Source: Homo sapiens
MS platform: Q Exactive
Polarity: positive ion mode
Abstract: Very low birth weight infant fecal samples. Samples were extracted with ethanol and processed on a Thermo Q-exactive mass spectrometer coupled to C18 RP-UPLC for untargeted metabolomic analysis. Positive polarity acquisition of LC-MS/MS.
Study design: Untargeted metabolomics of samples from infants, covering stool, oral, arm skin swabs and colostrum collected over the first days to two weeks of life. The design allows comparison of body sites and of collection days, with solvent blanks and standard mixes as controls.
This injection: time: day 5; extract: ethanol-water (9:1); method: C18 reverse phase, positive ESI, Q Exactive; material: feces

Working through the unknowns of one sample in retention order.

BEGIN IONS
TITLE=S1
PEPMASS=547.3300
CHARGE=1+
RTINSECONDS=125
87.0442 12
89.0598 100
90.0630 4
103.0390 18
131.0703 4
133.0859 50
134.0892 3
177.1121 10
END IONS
Likely dodecaethylene glycol, OCCOCCOCCOCCOCCOCCOCCOCCOCCOCCOCCOCCO (C24H50O13, [M+H]+). Likely class: Organooxygen compounds. Estimated probability 0.83.
Chance of each structure for C24H50O13 [M+H]+: dodecaethylene glycol, OCCOCCOCCOCCOCCOCCOCCOCCOCCOCCOCCOCCO 83% | none of these 17%
Assigned peaks: 87.0442 = C4H7O2+ | 89.0598 = C4H9O2+ (*CCOCCO) | 103.0390 = C4H7O3+ | 133.0859 = C6H13O3+ (*CCOCCOCCO) | 177.1121 = C8H17O4+ (*CCOCCOCCOCCO)

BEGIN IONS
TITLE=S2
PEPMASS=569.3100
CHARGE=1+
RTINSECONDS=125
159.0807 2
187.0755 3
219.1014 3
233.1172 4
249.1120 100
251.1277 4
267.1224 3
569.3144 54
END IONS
Likely dodecaethylene glycol, OCCOCCOCCOCCOCCOCCOCCOCCOCCOCCOCCOCCO (C24H50O13, [M+Na]+). This ion alone may not settle the call. Estimated probability 0.78.
Assigned peaks: 233.1172 = C14H17O3+ | 249.1120 = C14H17O4+ | 569.3144 = C24H50NaO13+ precursor

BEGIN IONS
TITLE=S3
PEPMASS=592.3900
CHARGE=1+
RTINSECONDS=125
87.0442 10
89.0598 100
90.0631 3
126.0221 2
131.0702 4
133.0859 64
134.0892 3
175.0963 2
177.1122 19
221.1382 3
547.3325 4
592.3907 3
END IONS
Ion C26H58NO13+, likely [M+NH4]+ of C26H54O13; structure open. Estimated probability 0.77.
Chance of each structure for C26H54O13 [M+NH4]+: CCOCCOCCOCCOCCOCCOCCOCCOCCOCCOCCOCCOCCO 43% | OCCOCCOCCOCCOCCOCCCCOCCOCCOCCOCCOCCOCCO 5% | none of these 52%
Assigned peaks: 87.0442 = C4H7O2+ | 89.0598 = C4H9O2+ | 131.0702 = C6H11O3+ | 133.0859 = C6H13O3+ | 177.1122 = C8H17O4+ | 592.3907 = C26H58NO13+ precursor

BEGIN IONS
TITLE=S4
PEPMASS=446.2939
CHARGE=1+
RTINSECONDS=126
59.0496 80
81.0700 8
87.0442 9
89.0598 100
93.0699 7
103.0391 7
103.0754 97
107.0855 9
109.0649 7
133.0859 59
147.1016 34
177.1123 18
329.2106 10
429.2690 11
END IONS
Ion C19H44NO10+, likely [M+NH4]+ of C19H40O10; structure open. This scan alone may not settle the call. Estimated probability 0.77.
Chance of each structure for C19H40O10 [M+NH4]+: CC(O)COCCOCCOCCOCCOCCOCCOCCOCCO 19% | CC(CO)OCCOCCOCCOCCOCCOCCOCCOCCO (in silico) 7% | nonaethylene glycol monomethyl ether, COCCOCCOCCOCCOCCOCCOCCOCCOCCO 5% | OCCCOCCOCCOCCOCCOCCOCCOCCOCCO (in silico) 3% | none of these 66%
Assigned peaks: 59.0496 = C3H7O+ | 81.0700 = C6H9+ | 87.0442 = C4H7O2+ | 89.0598 = C4H9O2+ | 93.0699 = C7H9+ | 103.0391 = C4H7O3+ | 103.0754 = C5H11O2+ | 107.0855 = C8H11+ | 109.0649 = C7H9O+ | 133.0859 = C6H13O3+ | 147.1016 = C7H15O3+ | 177.1123 = C8H17O4+ | 429.2690 = C19H41O10+

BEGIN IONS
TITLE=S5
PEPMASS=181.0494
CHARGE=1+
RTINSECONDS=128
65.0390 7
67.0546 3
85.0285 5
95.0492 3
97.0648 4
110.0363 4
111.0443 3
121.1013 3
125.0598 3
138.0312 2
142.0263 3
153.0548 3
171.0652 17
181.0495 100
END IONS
The ion is C9H9O4+. Possibly formed in the source. Estimated probability 1.00.
Assigned peaks: 65.0390 = C5H5+ | 67.0546 = C5H7+ | 85.0285 = C4H5O2+ | 95.0492 = C6H7O+ | 97.0648 = C6H9O+ | 111.0443 = C6H7O2+ | 125.0598 = C7H9O2+ | 153.0548 = C8H9O3+ | 181.0495 = C9H9O4+ precursor

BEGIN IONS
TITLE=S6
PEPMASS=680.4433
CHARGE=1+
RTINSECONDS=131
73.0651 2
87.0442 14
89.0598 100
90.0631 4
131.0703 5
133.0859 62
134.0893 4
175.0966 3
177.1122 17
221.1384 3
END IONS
Ion C30H66NO15+, likely [M+NH4]+ of C30H62O15; structure open. Estimated probability 0.87.
Chance of each structure for C30H62O15 [M+NH4]+: CCOCCOCCOCCOCCOCCOCCOCCOCCOCCOCCOCCOCCOCCOCCO 43% | OCCOCCOCCOCCOCCOCCOCCCCOCCOCCOCCOCCOCCOCCOCCO 17% | none of these 40%
Assigned peaks: 87.0442 = C4H7O2+ | 89.0598 = C4H9O2+ | 131.0703 = C6H11O3+ | 133.0859 = C6H13O3+ | 177.1122 = C8H17O4+

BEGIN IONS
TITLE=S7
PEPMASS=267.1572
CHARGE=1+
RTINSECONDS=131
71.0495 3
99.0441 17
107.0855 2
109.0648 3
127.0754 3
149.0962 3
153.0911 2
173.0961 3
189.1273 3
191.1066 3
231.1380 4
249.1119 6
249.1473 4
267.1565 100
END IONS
Precursor loses H2O to 249.1473. Small ions: 107.0855 C8H11+.

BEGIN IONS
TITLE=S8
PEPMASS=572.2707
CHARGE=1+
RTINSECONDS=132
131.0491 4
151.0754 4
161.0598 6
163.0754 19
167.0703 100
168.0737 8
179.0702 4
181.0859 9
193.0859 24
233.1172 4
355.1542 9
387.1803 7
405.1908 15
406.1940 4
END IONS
[M+NH4]+ of C27H38O12; a weak lead is Ssioriside, COc1cc(CC(CO)C(COC2OCC(O)C(O)C2O)Cc2cc(OC)c(O)c(OC)c2)cc(OC)c1O or something close to it. Estimated probability 0.69.
Chance of each structure for C27H38O12 [M+NH4]+: Ssioriside, COc1cc(CC(CO)C(COC2OCC(O)C(O)C2O)Cc2cc(OC)c(O)c(OC)c2)cc(OC)c1O 69% | none of these 31%
Assigned peaks: 131.0491 = C9H7O+ | 151.0754 = C9H11O2+ | 161.0598 = C10H9O2+ | 163.0754 = C10H11O2+ | 167.0703 = C9H11O3+ | 179.0702 = C10H11O3+ | 181.0859 = C10H13O3+ | 193.0859 = C11H13O3+ | 233.1172 = C14H17O3+ | 405.1908 = C22H29O7+

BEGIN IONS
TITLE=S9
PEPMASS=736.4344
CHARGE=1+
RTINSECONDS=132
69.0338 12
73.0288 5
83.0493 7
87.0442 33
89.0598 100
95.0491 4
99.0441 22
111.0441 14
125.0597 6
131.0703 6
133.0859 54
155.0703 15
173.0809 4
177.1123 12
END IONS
Ion C32H66NO17+, likely [M+NH4]+ of C32H62O17; structure open. Estimated probability 0.88.
Chance of each structure for C32H62O17 [M+NH4]+: OCCOCCOCCOCCOCCOCCOCCOC1COC2C(OCCOCCOCCOCCOCCOCCO)COC12 (in silico) 12% | none of these 88%
Assigned peaks: 69.0338 = C4H5O+ | 73.0288 = C3H5O2+ | 83.0493 = C5H7O+ | 87.0442 = C4H7O2+ | 89.0598 = C4H9O2+ | 95.0491 = C6H7O+ | 99.0441 = C5H7O2+ | 111.0441 = C6H7O2+ | 125.0597 = C7H9O2+ | 131.0703 = C6H11O3+ | 133.0859 = C6H13O3+ | 155.0703 = C8H11O3+ | 173.0809 = C8H13O4+ | 177.1123 = C8H17O4+

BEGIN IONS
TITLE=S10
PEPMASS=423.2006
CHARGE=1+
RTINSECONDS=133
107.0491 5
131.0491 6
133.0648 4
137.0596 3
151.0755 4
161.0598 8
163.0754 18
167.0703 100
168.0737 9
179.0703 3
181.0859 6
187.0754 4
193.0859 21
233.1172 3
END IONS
Tentatively 5,5'-Dimethoxysecoisolariciresinol, COc1cc(CC(CO)C(CO)Cc2cc(OC)c(O)c(OC)c2)cc(OC)c1O (C22H30O8, [M+H]+). Estimated probability 0.56.
Chance of each structure for C22H30O8 [M+H]+: 5,5'-Dimethoxysecoisolariciresinol, COc1cc(CC(CO)C(CO)Cc2cc(OC)c(O)c(OC)c2)cc(OC)c1O 56% | COc1cc(CC(O)C(O)CC(O)CCc2cc(OC)c(O)c(OC)c2)ccc1O 4% | none of these 40%
Assigned peaks: 107.0491 = C7H7O+ | 131.0491 = C9H7O+ | 133.0648 = C9H9O+ | 151.0755 = C9H11O2+ | 161.0598 = C10H9O2+ | 163.0754 = C10H11O2+ | 167.0703 = C9H11O3+ | 181.0859 = C10H13O3+ | 187.0754 = C12H11O2+ | 193.0859 = C11H13O3+

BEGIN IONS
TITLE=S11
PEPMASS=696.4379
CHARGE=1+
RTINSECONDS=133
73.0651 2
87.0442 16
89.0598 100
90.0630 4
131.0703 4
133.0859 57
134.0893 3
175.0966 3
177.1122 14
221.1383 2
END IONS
Likely HO-PEG15-OH, OCCOCCOCCOCCOCCOCCOCCOCCOCCOCCOCCOCCOCCOCCOCCO (C30H62O16, [M+NH4]+). Estimated probability 0.89.
Chance of each structure for C30H62O16 [M+NH4]+: HO-PEG15-OH, OCCOCCOCCOCCOCCOCCOCCOCCOCCOCCOCCOCCOCCOCCOCCO 89% | none of these 11%
Assigned peaks: 87.0442 = C4H7O2+ | 89.0598 = C4H9O2+ (*CCOCCO) | 131.0703 = C6H11O3+ | 133.0859 = C6H13O3+ (*CCOCCOCCO) | 177.1122 = C8H17O4+ (*CCOCCOCCOCCO)

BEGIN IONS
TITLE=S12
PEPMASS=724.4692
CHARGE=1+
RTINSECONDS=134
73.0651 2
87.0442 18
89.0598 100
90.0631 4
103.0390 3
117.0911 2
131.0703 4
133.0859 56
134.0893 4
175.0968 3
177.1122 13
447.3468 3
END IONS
Ion formula probably C32H70NO16+. Estimated probability 0.59.
Chance of each structure for C32H66O16 [M+NH4]+: OCCOCCOCCOCCOCCOCCOCCOCCCCOCCOCCOCCOCCOCCOCCOCCO (in silico) 11% | CCOCCOCCOCCOCCOCCOCCOCCOCCOCCOCCOCCOCCOCCOCCOCCO 4% | none of these 85%
Assigned peaks: 87.0442 = C4H7O2+ | 89.0598 = C4H9O2+ | 131.0703 = C6H11O3+ | 133.0859 = C6H13O3+ | 177.1122 = C8H17O4+

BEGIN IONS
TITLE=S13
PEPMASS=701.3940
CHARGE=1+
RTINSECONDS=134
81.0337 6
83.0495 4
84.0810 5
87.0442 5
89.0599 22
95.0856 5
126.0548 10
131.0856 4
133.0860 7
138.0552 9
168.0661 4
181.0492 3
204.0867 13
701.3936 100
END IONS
Small ions: 131.0856 C10H11+, 95.0856 C7H11+, 89.0599 C4H9O2+, 87.0442 C4H7O2+, 84.0810 C5H10N+.

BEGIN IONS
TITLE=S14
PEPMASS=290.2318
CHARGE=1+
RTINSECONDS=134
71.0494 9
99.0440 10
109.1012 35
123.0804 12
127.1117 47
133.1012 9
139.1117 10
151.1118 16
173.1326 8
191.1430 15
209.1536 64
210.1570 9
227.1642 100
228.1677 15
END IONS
Ion C15H32NO4+, likely [M+NH4]+ of C15H28O4; structure open. Estimated probability 0.85.
Assigned peaks: 71.0494 = C4H7O+ | 99.0440 = C5H7O2+ | 109.1012 = C8H13+ | 123.0804 = C8H11O+ | 127.1117 = C8H15O+ | 133.1012 = C10H13+ | 139.1117 = C9H15O+ | 151.1118 = C10H15O+ | 173.1326 = C13H17+ | 191.1430 = C13H19O+ | 209.1536 = C13H21O2+ | 227.1642 = C13H23O3+

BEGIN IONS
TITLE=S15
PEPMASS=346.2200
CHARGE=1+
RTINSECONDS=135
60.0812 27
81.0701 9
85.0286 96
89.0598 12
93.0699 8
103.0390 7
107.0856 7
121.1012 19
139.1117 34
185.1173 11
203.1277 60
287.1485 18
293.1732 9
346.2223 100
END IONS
Likely the lipid CAR 10:1;O2 (C17H31NO6, [M+H]+). Estimated probability 0.75.
Assigned peaks: 60.0812 = C3H10N+ | 81.0701 = C6H9+ | 85.0286 = C4H5O2+ | 89.0598 = C4H9O2+ | 93.0699 = C7H9+ | 103.0390 = C4H7O3+ | 107.0856 = C8H11+ | 121.1012 = C9H13+ | 139.1117 = C9H15O+ | 185.1173 = C10H17O3+ | 203.1277 = C10H19O4+ | 287.1485 = C14H23O6+ | 293.1732 = C17H25O4+ | 346.2223 = C17H32NO6+ precursor
